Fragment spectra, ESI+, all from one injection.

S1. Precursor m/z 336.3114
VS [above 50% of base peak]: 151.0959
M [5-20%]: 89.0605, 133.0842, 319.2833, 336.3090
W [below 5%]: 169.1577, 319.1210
Mass differences fit NH3 to 319.2833. Assigned ions: 319.2833 C18H39O4+, 151.0959 C6H15O4+. Likely Triethylene Glycol Monododecyl Ether, CCCCCCCCCCCCOCCOCCOCCO or a close isomer (C18H38O4, [M+NH4]+). (p = 0.80). tR 108 s.
Candidates for C18H38O4 [M+NH4]+, with the chance of each: Triethylene Glycol Monododecyl Ether, CCCCCCCCCCCCOCCOCCOCCO: 0.80; 2-[2-[2-(10-methylundecoxy)ethoxy]ethoxy]ethanol, CC(C)CCCCCCCCCOCCOCCOCCO: 0.03; not listed: 0.17

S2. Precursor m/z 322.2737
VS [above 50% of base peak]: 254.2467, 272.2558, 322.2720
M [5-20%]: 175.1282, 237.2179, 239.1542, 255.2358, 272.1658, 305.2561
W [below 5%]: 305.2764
Best ion formula, uncertain: C20H36NO2+. (p = 0.86). tR 111 s.
Candidates for C20H32O2 [M+NH4]+, with the chance of each: Drostanolone, CC1CC2(C)C(CCC3C4CCC(O)C4(C)CCC32)CC1=O: 0.06; mestanolone, CC12CCC(=O)CC1CCC1C2CCC2(C)C1CCC2(C)O: 0.04; not listed: 0.90

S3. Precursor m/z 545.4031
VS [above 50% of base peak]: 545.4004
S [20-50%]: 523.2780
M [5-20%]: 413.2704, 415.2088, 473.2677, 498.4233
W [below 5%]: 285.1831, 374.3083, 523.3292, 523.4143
Best ion formula, uncertain: C28H58NaO8+. Another ion of the same compound would help confirm this. tR 141 s.

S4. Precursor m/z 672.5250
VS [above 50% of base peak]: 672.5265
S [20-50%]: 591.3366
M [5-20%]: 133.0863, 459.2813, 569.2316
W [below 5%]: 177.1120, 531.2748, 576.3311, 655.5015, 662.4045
Best ion formula, uncertain: C34H74NO11+. tR 131 s.

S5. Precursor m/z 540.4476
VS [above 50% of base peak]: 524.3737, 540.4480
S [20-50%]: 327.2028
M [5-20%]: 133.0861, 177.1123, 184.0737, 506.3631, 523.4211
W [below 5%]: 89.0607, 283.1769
Mass differences fit NH3 to 523.4211. Fragment formulas: 523.4211 C28H59O8+, 327.2028 C14H31O8+. C28H62NO8+; most likely C28H58O8 as [M+NH4]+. No structure assigned. (p = 0.82). tR 139 s.
Candidates for C28H58O8 [M+NH4]+, with the chance of each: CCCCCCCCCCCCCCOCCOCCOCCOCCOCCOCCOCCO: 0.41; CCCCCCCCCCCCC(C)OCCOCCOCCOCCOCCOCCOCCO (in silico): 0.06; not listed: 0.53

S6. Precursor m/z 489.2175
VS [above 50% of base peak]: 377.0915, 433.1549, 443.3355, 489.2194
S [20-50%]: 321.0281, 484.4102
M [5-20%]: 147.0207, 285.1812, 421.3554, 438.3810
Mass differences fit C4H8 to 433.1549. Best ion formula, uncertain: C23H39O7P2+. Another ion of the same compound would help confirm this. (p = 0.79). tR 126 s.

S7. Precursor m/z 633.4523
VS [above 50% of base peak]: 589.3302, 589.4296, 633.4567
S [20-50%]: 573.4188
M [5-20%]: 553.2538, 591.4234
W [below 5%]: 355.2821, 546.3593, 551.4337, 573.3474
Best ion formula, uncertain: C32H66NaO10+. Another ion of the same compound would help confirm this. tR 137 s.

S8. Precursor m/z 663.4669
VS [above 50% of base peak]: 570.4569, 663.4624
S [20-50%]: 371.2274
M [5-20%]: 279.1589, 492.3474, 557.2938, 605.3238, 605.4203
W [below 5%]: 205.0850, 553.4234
Best ion formula, uncertain: C33H68NaO11+. Another ion of the same compound would help confirm this. tR 110 s.

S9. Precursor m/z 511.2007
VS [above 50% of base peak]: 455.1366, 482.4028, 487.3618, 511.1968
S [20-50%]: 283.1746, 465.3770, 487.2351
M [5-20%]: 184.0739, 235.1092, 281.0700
Mass differences fit C4H8 to 455.1366. Best ion formula, uncertain: C23H38NaO7P2+. Another ion of the same compound would help confirm this. tR 128 s.

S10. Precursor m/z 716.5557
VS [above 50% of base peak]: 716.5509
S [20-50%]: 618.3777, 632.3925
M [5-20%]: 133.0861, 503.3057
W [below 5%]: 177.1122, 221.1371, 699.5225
Main product ions: 503.3057 C22H47O12+, 177.1122 C8H17O4+, 133.0861 C6H13O3+. C36H78NO12+; most likely C36H74O12 as [M+NH4]+. No structure assigned. tR 129 s.

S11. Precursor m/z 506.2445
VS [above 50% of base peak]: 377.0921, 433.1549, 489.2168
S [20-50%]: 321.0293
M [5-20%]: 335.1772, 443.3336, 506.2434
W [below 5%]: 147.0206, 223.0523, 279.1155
Mass differences fit NH3 to 489.2168. C23H42NO7P2+; most likely C23H38O7P2 as [M+NH4]+. No structure assigned. (p = 0.81). tR 126 s.
Candidates for C23H38O7P2 [M+NH4]+, with the chance of each: CC(C)(C)c1cc(C(C)(C)C)c(OP2OCC3(CO2)COP(=O)(O)OC3)c(C(C)(C)C)c1 (in silico): 0.18; not listed: 0.82

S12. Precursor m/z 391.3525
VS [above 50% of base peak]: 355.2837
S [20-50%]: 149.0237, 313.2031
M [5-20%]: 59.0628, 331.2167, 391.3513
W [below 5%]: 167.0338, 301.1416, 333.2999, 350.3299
Ion formula C21H47N2O4+; adduct and structure open. Another ion of the same compound would help confirm this. Some main peaks are unassigned, so the spectrum may be mixed. tR 136 s.

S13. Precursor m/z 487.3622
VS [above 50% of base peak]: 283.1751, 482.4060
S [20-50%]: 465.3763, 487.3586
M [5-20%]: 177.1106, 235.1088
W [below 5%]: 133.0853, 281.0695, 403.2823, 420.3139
Best ion formula, uncertain: C25H52NaO7+. Some main peaks are unassigned, so the spectrum may be mixed. tR 128 s.

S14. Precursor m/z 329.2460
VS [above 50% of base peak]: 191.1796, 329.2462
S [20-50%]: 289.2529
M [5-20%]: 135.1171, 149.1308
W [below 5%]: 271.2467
Fragments: 289.2529 C20H33O+, 191.1796 C14H23+, 135.1171 C10H15+. Best ion formula, uncertain: C20H34NaO2+. (p = 0.57). tR 125 s.

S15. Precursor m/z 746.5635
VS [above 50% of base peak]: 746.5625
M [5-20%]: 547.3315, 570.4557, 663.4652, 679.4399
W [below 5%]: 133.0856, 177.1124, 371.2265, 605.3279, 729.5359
Mass differences fit NH3 to 729.5359. Best ion formula, uncertain: C37H80NO13+. tR 110 s.

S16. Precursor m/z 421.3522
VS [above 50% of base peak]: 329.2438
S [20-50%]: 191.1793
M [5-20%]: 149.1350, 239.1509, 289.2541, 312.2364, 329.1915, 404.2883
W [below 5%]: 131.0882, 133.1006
Best ion formula, uncertain: C23H49O6+. A better scan would help confirm this. Some main peaks are unassigned, so the spectrum may be mixed. tR 125 s.

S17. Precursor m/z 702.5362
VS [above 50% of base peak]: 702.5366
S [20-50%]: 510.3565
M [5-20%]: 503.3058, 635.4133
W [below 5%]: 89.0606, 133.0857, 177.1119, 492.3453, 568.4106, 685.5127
Best ion formula, uncertain: C35H76NO12+. tR 112 s.

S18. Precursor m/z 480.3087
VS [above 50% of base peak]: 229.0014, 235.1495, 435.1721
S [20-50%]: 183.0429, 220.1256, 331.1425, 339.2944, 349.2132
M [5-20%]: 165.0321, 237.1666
Best ion formula, uncertain: C23H47NO7P+. tR 111 s.

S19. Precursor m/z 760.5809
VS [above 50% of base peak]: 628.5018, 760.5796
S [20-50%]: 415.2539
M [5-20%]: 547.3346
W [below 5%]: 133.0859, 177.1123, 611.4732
Best ion formula, uncertain: C38H82NO13+. A better scan would help confirm this. tR 134 s.

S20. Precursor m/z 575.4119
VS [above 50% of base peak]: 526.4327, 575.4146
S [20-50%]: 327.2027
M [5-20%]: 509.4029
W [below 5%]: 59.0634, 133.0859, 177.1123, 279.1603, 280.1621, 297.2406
Ion formula C29H60NaO9+; adduct and structure open. Another ion of the same compound would help confirm this. tR 114 s.

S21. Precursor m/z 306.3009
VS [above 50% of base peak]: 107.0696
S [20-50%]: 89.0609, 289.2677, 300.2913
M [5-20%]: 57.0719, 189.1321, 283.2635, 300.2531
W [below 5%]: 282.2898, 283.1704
Best ion formula, uncertain: C17H40NO3+. A better scan would help confirm this. tR 140 s.

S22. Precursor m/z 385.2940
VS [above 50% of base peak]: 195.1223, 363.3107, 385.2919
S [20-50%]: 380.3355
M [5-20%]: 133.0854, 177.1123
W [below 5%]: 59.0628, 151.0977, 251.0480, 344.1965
Likely 3,6,9,12-Tetraoxatetracosan-1-ol, CCCCCCCCCCCCOCCOCCOCCOCCO or a close isomer (C20H42O5, [M+Na]+). tR 106 s.

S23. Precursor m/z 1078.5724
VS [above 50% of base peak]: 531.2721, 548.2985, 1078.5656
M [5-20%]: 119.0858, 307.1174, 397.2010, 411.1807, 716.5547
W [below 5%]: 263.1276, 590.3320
Best ion formula, uncertain: C66H80NO12+. Another ion of the same compound would help confirm this. Some main peaks are unassigned, so the spectrum may be mixed. tR 129 s.

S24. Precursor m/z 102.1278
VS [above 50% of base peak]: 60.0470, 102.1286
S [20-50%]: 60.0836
Best ion formula, uncertain: C6H16N+. Some main peaks are unassigned, so the spectrum may be mixed. tR 142 s.

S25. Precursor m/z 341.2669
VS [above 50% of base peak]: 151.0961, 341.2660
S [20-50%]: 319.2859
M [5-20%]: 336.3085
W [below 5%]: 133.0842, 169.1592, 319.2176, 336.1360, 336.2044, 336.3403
Likely Triethylene Glycol Monododecyl Ether, CCCCCCCCCCCCOCCOCCOCCO or a close isomer (C18H38O4, [M+Na]+). Another ion of the same compound would help confirm this. (p = 0.74). tR 108 s.

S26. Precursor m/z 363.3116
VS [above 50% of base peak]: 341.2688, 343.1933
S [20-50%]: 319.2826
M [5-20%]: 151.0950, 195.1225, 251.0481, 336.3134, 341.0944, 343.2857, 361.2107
Best ion formula, uncertain: C20H43O5+. A better scan would help confirm this. Some main peaks are unassigned, so the spectrum may be mixed. tR 109 s.

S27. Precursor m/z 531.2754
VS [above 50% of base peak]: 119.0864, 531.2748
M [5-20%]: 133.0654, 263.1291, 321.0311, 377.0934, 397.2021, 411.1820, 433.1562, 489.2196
Fragments with one fitting formula: 119.0864 C9H11+. Ranked ion formulas (unconfirmed): C33H39O6+, score 0.26. tR 126 s.

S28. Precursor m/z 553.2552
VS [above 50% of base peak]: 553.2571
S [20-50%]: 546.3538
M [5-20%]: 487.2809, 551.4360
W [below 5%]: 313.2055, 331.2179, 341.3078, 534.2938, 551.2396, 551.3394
Best ion formula, uncertain: C33H38NaO6+. Another ion of the same compound would help confirm this. tR 136 s.

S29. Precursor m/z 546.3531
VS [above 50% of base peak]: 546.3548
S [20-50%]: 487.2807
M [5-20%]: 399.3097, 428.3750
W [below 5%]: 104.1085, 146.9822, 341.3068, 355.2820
Mass differences fit C3H9N to 487.2807. A weak lead: LPC 18:0, C26H54NO7P, [M+Na]+. (p = 0.66). tR 136 s.

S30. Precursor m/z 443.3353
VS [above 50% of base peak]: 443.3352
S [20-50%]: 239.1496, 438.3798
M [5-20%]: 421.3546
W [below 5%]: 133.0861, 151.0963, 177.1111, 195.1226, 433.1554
Ion formula C23H48NaO6+; adduct and structure open. Another ion of the same compound would help confirm this. tR 125 s.

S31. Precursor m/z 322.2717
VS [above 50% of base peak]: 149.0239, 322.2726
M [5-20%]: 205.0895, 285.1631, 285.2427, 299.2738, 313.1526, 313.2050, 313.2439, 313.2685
Best ion formula, uncertain: C18H37NNaO2+. Another ion of the same compound would help confirm this. tR 138 s.

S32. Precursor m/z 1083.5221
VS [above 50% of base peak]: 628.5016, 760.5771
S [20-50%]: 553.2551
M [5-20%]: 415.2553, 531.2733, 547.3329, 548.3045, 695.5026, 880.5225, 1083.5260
Best ion formula, uncertain: C66H76NaO12+. Another ion of the same compound would help confirm this. Some main peaks are unassigned, so the spectrum may be mixed. tR 134 s.

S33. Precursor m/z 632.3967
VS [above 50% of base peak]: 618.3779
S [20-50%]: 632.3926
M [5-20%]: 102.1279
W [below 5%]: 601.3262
Fragments with one fitting formula: 102.1279 C6H16N+. Ranked ion formulas (unconfirmed): C39H54NO6+, score 0.21. tR 129 s.

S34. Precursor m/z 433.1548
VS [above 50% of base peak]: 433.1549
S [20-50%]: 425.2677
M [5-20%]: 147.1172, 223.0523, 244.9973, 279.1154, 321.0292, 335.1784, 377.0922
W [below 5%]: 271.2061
Mass differences fit C4H8 to 377.0922, H3PO4 to 335.1784. Fragments with one fitting formula: 147.1172 C11H15+. tR 125 s.

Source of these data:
Source: Mus musculus
Sample: time: 1 year old; genotype: Abca1/Abcg1 double knockout, cone specific; material: retinal tissue
Data set: Metabolomics Workbench ST000682 - GNPS - Retinal tissue knockout to study efflux of cholesterol (AGCA1/G1 double KO - TY and LysM cre) - part II
Keywords: Metabolomics Workbench, ST000682, MS analysis
